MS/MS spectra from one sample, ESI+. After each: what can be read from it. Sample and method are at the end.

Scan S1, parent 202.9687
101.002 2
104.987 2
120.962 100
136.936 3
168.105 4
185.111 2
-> Likely salt cluster ion: C4H6O4Na2K+. Eluted at 24 s.

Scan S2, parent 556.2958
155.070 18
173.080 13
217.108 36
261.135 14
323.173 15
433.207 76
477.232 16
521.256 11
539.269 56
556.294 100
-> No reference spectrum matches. No confident formula. Precursor loses NH3 to 539.269. Eluted at 21 s.

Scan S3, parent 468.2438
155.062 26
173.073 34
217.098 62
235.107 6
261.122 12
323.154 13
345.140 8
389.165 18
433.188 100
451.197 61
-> Composition C20H38NO11+; not identified further. A better scan would help confirm this. Much of the strong signal is not assigned to this ion. Eluted at 21 s.

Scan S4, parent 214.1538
84.083 4
85.042 15
113.034 38 C4H5N2O2+
127.087 32 C6H11N2O+
130.097 3
155.081 34 C7H11N2O2+
172.143 5
172.989 6
197.128 100 C10H17N2O2+
214.155 92 precursor
-> Best ion formula, uncertain: C10H20N3O2+. Eluted at 6 s.

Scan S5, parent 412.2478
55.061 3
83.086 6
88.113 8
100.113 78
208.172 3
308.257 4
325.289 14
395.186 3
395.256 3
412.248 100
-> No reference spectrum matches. Candidate ion formulas, none certain: C25H34NO4+, score 0.29. Small ions: 100.113 C6H14N+, 83.086 C6H11+. Eluted at 9 s.

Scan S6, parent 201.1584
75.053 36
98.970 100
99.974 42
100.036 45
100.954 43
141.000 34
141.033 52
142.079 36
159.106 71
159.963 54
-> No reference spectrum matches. No confident formula. Eluted at 5 s.

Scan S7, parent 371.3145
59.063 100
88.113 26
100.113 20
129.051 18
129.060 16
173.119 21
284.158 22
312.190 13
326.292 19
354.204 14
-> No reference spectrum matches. No confident formula. Small ions: 100.113 C6H14N+, 88.113 C5H14N+. Eluted at 9 s.

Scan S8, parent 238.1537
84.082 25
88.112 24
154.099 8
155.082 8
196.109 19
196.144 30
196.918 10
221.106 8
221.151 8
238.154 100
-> Best ion formula, uncertain: C12H20N3O2+. Another ion of the same compound would help confirm this. Eluted at 6 s.

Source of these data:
Organism or sample type: Homo sapiens
Run details: treatment: peak exercise; method: reversed-phase LC-MS, positive mode, QTOF; clinical group: scleroderma, high risk, normal pulmonary pressures; material: plasma
Project: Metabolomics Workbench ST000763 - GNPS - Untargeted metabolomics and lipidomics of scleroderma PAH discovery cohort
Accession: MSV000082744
